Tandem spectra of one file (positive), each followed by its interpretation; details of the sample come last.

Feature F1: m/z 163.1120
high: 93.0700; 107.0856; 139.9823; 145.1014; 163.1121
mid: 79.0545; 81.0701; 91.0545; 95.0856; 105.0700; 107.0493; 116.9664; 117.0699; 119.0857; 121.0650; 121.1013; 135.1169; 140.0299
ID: Ion formula C11H15O+; adduct and structure open. (p = 1.00). RT 202 s.
Peaks:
- 163.1121 = C11H15O+ precursor
- 145.1014 = C11H13+ (H2O lost)
- 135.1169 = C10H15+ (CO lost)
- 121.0650 = C8H9O+ (C3H6 lost)
- 119.0857 = C9H11+ (C2H4O lost)
- 117.0699 = C9H9+ (C2H6O lost)
- 107.0856 = C8H11+ (C3H4O lost)
- 107.0493 = C7H7O+ (C4H8 lost)
- 105.0700 = C8H9+ (C3H6O lost)
- 95.0856 = C7H11+ (C4H4O lost)
- 93.0700 = C7H9+ (C4H6O lost)
- 91.0545 = C7H7+ (C4H8O lost)
- 81.0701 = C6H9+ (C5H6O lost)
- 79.0545 = C6H7+ (C5H8O lost)

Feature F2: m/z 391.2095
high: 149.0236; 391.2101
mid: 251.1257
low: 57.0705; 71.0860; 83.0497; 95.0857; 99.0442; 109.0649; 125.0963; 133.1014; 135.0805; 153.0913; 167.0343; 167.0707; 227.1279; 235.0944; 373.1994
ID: C20H32NaO6+; most likely C20H32O6 as [M+Na]+. No structure assigned. (p = 0.75). RT 202 s.
Peaks:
- 391.2101 = C20H32NaO6+ precursor
- 373.1994 = C20H30NaO5+ (H2O lost)
- 251.1257 = C12H20NaO4+
- 235.0944 = C11H16NaO4+
- 227.1279 = C12H19O4+
- 167.0343 = C8H7O4+
- 153.0913 = C9H13O2+
- 149.0236 = C8H5O3+
- 109.0649 = C7H9O+
- 99.0442 = C5H7O2+
- 71.0860 = C5H11+
- 57.0705 = C4H9+

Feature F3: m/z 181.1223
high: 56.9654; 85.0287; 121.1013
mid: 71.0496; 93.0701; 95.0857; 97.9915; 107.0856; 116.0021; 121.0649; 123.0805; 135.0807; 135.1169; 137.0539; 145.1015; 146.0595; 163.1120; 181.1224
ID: C11H17O2+; most likely C11H16O2 as [M+H]+. No structure assigned. (p = 0.82). RT 203 s.
Peaks:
- 181.1224 = C11H17O2+ precursor
- 163.1120 = C11H15O+ (H2O lost)
- 145.1015 = C11H13+ (2 H2O lost)
- 135.1169 = C10H15+ (CH2O2 lost)
- 135.0807 = C9H11O+ (C2H6O lost)
- 121.0649 = C8H9O+ (C3H8O lost)
- 107.0856 = C8H11+ (C3H6O2 lost)
- 95.0857 = C7H11+ (C4H6O2 lost)
- 93.0701 = C7H9+ (C4H8O2 lost)
- 85.0287 = C4H5O2+ (C7H12 lost)
- 71.0496 = C4H7O+

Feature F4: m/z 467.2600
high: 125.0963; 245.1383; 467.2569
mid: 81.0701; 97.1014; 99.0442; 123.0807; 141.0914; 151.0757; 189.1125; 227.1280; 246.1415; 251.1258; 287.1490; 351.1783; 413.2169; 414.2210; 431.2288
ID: Small ions: 141.0914 C8H13O2+, 97.1014 C7H13+, 81.0701 C6H9+. Ranked ion formulas (unconfirmed): C23H40NaO8+ 0.22. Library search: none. RT 204 s.

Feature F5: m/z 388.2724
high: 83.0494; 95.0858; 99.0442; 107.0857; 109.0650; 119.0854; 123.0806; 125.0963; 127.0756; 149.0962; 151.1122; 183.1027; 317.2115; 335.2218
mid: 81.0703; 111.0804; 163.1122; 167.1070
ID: Ion formula probably C20H38NO6+. (p = 0.59). RT 204 s.
Peaks:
- 335.2218 = C20H31O4+ (2 H2O + NH3 lost)
- 317.2115 = C20H29O3+ (H9NO3 lost)
- 183.1027 = C10H15O3+
- 167.1070 = C10H15O2+
- 163.1122 = C11H15O+
- 151.1122 = C10H15O+
- 149.0962 = C10H13O+
- 127.0756 = C7H11O2+
- 119.0854 = C9H11+
- 111.0804 = C7H11O+
- 109.0650 = C7H9O+
- 107.0857 = C8H11+
- 99.0442 = C5H7O2+
- 95.0858 = C7H11+
- 83.0494 = C5H7O+
- 81.0703 = C6H9+

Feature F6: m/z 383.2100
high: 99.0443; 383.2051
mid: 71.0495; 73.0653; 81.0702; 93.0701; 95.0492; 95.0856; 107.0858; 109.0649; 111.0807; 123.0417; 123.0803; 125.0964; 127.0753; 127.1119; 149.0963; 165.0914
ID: Small ions: 107.0858 C8H11+, 95.0856 C7H11+, 93.0701 C7H9+, 81.0702 C6H9+, 73.0653 C4H9O+, 71.0495 C4H7O+. No formula scored well. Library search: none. RT 204 s.

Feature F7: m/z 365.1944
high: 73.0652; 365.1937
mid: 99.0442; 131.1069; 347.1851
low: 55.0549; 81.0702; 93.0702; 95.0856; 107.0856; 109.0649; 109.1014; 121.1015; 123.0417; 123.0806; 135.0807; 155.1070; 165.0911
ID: Ion formula probably C20H29O6+. A better scan would help confirm this. (p = 0.77). RT 205 s.
Peaks:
- 365.1937 = C20H29O6+ precursor
- 347.1851 = C20H27O5+ (H2O lost)
- 165.0911 = C10H13O2+
- 155.1070 = C9H15O2+
- 135.0807 = C9H11O+
- 131.1069 = C7H15O2+
- 109.1014 = C8H13+
- 109.0649 = C7H9O+
- 107.0856 = C8H11+
- 99.0442 = C5H7O2+
- 95.0856 = C7H11+
- 93.0702 = C7H9+
- 81.0702 = C6H9+
- 73.0652 = C4H9O+
- 55.0549 = C4H7+

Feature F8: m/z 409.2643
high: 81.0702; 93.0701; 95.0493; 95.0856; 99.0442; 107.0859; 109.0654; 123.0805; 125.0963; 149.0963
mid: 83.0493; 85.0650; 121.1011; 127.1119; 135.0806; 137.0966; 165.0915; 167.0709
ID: Small ions: 137.0966 C9H13O+, 109.0654 C7H9O+, 107.0859 C8H11+, 95.0856 C7H11+, 93.0701 C7H9+, 81.0702 C6H9+. Ranked ion formulas (unconfirmed): C20H41O6S+ 0.19. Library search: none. RT 205 s.

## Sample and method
Organism: Homo sapiens
Mass spectrometer: Q Exactive
Study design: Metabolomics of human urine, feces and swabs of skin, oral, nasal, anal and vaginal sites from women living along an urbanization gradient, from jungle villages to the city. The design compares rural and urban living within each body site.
Method: C18 positive ESI, Q Exactive
Material: vagina
Clinical group: healthy
Extract: ethanol-water (9:1)
Project: Amerindians UrbanizationGradient
